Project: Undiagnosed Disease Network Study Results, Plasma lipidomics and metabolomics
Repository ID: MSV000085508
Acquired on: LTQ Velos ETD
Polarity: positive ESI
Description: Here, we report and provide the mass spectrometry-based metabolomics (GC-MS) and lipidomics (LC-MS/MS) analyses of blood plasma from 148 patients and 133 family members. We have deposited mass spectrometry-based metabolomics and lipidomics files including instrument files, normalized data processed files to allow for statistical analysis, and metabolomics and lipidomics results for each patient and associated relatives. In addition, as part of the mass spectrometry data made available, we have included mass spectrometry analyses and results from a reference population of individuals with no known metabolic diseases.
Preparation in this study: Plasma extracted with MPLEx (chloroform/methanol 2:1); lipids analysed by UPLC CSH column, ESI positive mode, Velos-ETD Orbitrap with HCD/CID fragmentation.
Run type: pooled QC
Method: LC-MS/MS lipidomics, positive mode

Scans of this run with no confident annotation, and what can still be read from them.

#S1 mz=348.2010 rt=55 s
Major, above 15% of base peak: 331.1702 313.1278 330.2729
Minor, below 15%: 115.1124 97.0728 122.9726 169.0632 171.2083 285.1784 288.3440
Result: Tentative composition C16H30NO7+. This scan alone may not settle the call.

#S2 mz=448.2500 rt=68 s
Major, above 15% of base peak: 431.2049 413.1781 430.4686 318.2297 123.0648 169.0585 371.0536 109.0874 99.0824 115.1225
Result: Fragments with one fitting formula: 115.1225 C6H15N2+.

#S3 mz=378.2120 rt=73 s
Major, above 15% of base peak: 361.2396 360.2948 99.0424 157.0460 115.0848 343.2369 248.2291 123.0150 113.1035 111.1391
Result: The ion is C17H32NO8+. This scan alone may not settle the call. Much of the strong signal is not assigned to this ion.

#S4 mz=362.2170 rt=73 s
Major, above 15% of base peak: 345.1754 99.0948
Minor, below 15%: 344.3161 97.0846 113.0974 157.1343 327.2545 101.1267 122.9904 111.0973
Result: The ion is C17H32NO7+. This scan alone may not settle the call.

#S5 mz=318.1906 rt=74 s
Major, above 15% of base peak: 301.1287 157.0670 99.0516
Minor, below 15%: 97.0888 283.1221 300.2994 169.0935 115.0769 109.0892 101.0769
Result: The ion is C15H28NO6+. This scan alone may not settle the call. Much of the strong signal is not assigned to this ion.

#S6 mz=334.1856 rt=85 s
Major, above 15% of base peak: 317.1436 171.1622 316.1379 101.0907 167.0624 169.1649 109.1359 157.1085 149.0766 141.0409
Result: Fragments with one fitting formula: 157.1085 C6H13N4O+.

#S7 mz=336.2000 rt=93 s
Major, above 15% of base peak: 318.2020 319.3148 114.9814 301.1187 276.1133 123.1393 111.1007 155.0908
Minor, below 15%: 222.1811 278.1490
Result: Unknown.

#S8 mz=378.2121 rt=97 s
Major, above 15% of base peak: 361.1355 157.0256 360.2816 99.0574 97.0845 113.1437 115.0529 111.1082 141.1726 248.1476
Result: Tentative composition C17H32NO8+. This scan alone may not settle the call. Much of the strong signal is not assigned to this ion.

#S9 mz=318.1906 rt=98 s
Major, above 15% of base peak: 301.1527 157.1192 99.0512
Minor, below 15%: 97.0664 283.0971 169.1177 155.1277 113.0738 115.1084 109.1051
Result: The ion is C15H28NO6+. This scan alone may not settle the call.

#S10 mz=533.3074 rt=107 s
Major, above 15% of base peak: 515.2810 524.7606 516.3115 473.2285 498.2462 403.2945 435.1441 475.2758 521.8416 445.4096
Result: Tentative composition C28H46NaO8+. This scan alone may not settle the call. Much of the strong signal is not assigned to this ion.

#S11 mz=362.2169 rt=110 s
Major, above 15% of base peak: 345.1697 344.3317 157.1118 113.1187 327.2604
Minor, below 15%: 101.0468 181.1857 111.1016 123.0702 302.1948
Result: The ion is C17H32NO7+. This scan alone may not settle the call. Much of the strong signal is not assigned to this ion.

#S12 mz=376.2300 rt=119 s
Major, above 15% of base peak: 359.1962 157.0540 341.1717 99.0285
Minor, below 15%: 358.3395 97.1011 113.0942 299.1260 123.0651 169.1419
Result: Fragments with one fitting formula: 123.0651 C4H11O4+, 97.1011 C7H13+.

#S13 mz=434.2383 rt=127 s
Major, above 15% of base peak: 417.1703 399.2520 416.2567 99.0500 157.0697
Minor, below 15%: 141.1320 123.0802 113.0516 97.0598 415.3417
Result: Tentative composition C20H36NO9+. This scan alone may not settle the call. Much of the strong signal is not assigned to this ion.

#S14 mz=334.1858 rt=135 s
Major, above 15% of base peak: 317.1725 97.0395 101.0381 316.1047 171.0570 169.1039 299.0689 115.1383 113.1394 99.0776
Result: The ion is C15H28NO7+. This scan alone may not settle the call. Much of the strong signal is not assigned to this ion.

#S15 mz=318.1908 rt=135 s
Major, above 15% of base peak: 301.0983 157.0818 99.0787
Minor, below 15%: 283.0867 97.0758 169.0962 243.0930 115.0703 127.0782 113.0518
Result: The ion is C15H28NO6+. This scan alone may not settle the call. Much of the strong signal is not assigned to this ion.

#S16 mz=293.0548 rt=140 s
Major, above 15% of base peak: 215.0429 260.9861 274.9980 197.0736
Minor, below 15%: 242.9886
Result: Reads as inorganic or metal-containing ion. This scan alone may not settle the call.

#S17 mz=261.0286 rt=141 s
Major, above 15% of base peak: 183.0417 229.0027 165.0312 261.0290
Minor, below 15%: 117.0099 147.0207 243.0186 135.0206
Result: Reads as metal adduct ion.

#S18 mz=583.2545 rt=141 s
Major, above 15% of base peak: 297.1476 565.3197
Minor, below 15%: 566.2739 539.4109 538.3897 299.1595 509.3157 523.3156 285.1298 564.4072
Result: Tentative composition C33H35N4O6+. This scan alone may not settle the call.

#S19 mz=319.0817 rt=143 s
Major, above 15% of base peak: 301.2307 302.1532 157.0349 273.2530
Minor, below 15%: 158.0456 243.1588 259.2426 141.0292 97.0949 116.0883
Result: Fragments with one fitting formula: 158.0456 C7H4N5+, 141.0292 C5H5N2O3+.

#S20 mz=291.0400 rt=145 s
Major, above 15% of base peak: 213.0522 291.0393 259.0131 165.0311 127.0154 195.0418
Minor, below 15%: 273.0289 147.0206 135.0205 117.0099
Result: Reads as metal adduct ion.

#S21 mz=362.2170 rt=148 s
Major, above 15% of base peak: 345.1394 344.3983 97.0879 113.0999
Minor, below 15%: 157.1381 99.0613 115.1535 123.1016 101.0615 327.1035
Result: The ion is C17H32NO7+. This scan alone may not settle the call. Much of the strong signal is not assigned to this ion.

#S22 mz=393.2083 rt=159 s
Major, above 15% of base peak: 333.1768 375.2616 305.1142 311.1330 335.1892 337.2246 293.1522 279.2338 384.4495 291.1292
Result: Tentative composition C16H34NaO9+. Another ion of the same compound would help confirm this. Much of the strong signal is not assigned to this ion.

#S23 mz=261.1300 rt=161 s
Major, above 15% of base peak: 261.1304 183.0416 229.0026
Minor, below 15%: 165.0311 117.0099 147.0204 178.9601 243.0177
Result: Tentative composition C10H22NaO6+. Another ion of the same compound would help confirm this.

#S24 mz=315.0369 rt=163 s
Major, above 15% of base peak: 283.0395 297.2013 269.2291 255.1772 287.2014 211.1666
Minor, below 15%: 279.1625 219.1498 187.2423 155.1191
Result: Reads as inorganic or metal-containing ion. This scan alone may not settle the call.

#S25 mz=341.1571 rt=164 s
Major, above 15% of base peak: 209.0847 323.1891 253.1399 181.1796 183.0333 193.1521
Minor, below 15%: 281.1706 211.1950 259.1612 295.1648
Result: Tentative composition C15H26NaO7+. This scan alone may not settle the call. Much of the strong signal is not assigned to this ion.

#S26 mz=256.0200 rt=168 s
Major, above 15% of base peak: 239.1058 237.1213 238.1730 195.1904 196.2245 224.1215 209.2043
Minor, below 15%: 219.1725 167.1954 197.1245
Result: Tentative composition C9H10N3O2S2+. This scan alone may not settle the call. Much of the strong signal is not assigned to this ion.

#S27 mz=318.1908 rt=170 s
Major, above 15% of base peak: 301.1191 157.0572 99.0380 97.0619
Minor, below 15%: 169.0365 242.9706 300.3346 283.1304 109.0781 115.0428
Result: The ion is C15H28NO6+. This scan alone may not settle the call. Much of the strong signal is not assigned to this ion.

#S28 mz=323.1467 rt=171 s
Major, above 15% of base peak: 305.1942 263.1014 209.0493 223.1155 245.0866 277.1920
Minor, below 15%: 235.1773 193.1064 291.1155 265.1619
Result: Tentative composition C15H24NaO6+. This scan alone may not settle the call. Much of the strong signal is not assigned to this ion.

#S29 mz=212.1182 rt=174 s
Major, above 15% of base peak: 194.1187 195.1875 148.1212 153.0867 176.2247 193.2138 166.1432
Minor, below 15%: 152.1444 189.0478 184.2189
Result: Tentative composition C13H14N3+. This scan alone may not settle the call. Much of the strong signal is not assigned to this ion.

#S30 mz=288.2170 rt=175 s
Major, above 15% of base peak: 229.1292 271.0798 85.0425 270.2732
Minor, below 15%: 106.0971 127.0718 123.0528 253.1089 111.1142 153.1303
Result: Tentative composition C15H30NO4+. This scan alone may not settle the call.

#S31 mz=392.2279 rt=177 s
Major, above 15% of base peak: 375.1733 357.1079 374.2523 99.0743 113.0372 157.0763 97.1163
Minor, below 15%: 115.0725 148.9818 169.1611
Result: Tentative composition C19H30N5O4+. This scan alone may not settle the call. Much of the strong signal is not assigned to this ion.

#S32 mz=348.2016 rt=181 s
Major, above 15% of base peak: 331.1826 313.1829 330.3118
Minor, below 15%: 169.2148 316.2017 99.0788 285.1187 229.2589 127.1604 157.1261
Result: Tentative composition C16H30NO7+. This scan alone may not settle the call. Much of the strong signal is not assigned to this ion.

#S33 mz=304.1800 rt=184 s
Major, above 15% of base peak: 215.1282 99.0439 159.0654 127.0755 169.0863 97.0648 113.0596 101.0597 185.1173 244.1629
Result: Fragments with one fitting formula: 127.0755 C7H11O2+, 113.0596 C6H9O2+, 101.0597 C5H9O2+, 99.0439 C5H7O2+, 97.0648 C6H9O+.

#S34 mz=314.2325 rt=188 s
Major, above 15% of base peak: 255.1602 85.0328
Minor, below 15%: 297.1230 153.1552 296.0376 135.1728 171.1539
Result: Tentative composition C17H32NO4+.
